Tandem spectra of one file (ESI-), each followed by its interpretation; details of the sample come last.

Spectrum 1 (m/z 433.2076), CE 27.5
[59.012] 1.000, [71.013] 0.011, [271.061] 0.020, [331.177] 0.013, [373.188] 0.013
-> Composition C20H33O10-; not identified further.

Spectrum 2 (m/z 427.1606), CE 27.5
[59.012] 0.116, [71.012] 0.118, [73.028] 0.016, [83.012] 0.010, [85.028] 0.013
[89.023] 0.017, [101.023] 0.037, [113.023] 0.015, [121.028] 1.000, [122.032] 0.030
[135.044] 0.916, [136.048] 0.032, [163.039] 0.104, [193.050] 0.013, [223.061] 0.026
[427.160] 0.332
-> Tentative composition C20H27O10-. The call may need more than this one scan.

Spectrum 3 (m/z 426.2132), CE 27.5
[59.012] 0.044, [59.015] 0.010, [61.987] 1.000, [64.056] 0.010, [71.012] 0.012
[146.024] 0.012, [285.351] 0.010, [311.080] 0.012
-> Tentative composition C21H32NO8-.

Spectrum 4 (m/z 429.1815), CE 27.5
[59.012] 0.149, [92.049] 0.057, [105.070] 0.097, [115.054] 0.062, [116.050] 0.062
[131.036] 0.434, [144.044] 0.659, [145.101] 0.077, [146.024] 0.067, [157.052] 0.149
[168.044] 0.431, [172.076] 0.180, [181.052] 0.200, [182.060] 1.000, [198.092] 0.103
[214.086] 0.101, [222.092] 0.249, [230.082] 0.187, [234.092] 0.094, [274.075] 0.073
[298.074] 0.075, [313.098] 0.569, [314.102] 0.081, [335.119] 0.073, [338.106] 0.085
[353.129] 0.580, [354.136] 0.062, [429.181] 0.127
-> Tentative composition C26H25N2O4-.

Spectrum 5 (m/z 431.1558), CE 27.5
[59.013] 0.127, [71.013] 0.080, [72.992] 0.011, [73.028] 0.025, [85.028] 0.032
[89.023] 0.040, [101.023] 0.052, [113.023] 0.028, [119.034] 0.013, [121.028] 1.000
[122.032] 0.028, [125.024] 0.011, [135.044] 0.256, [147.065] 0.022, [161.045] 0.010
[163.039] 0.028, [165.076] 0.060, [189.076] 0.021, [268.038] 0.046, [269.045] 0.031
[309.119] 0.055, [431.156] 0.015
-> Tentative composition C19H27O11-. The call may need more than this one scan.

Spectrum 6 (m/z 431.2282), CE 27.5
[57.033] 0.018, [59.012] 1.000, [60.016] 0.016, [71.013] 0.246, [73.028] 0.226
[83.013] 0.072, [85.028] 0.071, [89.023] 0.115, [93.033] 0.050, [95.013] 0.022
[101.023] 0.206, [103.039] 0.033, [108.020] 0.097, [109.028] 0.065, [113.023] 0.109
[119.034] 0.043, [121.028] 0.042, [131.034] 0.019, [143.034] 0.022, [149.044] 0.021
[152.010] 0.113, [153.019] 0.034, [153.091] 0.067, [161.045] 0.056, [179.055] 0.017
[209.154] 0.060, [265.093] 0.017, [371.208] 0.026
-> Tentative composition C21H35O9-. The call may need more than this one scan.

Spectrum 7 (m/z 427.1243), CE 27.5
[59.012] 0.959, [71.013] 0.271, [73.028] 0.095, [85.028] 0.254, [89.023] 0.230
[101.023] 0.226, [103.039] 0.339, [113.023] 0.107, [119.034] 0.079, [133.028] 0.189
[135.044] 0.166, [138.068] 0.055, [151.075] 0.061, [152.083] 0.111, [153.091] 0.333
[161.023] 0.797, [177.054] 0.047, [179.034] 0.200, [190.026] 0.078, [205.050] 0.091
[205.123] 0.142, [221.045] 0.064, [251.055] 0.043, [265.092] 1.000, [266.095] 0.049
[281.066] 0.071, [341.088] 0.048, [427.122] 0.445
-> Small ions: 152.083 C7H10N3O-, 138.068 C6H8N3O-. No formula scored well. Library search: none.

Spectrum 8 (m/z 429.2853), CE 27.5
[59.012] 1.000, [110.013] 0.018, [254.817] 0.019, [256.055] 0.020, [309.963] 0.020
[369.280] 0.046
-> Tentative composition C23H41O7-.

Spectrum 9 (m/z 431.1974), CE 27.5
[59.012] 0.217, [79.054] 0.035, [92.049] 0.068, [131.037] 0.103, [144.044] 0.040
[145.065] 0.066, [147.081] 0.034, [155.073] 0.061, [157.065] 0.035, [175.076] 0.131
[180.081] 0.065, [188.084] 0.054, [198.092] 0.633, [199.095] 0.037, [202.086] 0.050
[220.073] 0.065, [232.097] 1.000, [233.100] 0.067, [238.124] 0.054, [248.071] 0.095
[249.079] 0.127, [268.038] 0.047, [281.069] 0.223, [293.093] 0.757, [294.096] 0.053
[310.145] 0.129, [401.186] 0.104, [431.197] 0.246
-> Tentative composition C26H27N2O4-.
Fragment ions: 431.197 C26H27N2O4- (precursor); 310.145 C19H20NO3-; 293.093 C17H13N2O3-; 281.069 C16H11NO4-•; 248.071 C16H10NO2-; 238.124 C16H16NO-; 232.097 C13H14NO3-; 175.076 C11H11O2-; 145.065 C10H9O-

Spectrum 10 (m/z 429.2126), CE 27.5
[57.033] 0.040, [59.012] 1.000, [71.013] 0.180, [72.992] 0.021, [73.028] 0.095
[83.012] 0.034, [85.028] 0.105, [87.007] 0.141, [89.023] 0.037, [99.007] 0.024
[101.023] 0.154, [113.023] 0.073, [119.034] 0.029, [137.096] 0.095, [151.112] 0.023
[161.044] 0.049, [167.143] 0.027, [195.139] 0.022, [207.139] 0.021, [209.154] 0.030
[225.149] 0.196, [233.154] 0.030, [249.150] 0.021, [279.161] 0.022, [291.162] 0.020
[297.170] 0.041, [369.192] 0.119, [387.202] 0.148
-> Losses from the precursor: C2H2O to 387.202, C2H4O2 to 369.192. No formula scored well. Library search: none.

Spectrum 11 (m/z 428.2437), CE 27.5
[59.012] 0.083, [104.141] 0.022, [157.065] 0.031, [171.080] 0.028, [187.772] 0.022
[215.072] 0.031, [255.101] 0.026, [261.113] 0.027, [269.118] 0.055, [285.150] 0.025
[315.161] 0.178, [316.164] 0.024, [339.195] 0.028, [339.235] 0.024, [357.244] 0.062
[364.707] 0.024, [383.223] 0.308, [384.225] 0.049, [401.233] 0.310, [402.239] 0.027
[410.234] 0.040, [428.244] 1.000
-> Tentative composition C25H34NO5-.
Fragment ions: 428.244 C25H34NO5- (precursor); 410.234 C25H32NO4-; 383.223 C24H31O4-; 357.244 C23H33O3-; 315.161 C19H23O4-; 285.150 C18H21O3-; 269.118 C17H17O3-; 261.113 C15H17O4-; 215.072 C13H11O3-

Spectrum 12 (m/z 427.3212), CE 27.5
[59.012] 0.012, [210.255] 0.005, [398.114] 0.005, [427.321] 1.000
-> Tentative composition C28H43O3-.

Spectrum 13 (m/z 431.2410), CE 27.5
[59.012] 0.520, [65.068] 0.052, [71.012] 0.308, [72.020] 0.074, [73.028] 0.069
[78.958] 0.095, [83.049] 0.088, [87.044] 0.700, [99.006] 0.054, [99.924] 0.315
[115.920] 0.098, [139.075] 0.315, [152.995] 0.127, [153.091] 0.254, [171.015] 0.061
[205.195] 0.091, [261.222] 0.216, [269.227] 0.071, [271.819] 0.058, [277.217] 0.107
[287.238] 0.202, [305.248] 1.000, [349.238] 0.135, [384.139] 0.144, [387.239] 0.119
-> No formula scored well. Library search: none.

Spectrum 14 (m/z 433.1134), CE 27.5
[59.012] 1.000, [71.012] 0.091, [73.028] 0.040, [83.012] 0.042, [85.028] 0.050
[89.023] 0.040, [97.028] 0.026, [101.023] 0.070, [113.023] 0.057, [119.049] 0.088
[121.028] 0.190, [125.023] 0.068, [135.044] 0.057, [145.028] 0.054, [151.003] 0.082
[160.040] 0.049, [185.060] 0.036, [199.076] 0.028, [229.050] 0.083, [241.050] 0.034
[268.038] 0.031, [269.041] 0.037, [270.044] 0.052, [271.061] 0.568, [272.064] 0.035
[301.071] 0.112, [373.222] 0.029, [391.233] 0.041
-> Likely formula C21H22O10 ([M-H]-, ion C21H21O10-).

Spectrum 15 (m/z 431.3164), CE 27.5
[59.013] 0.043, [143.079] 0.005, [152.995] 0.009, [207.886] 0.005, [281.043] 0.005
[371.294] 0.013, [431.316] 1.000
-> Composition C27H43O4-; not identified further.

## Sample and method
Organism listed for the study: Citrus trifoliata
Mass spectrometer: Q Exactive
Data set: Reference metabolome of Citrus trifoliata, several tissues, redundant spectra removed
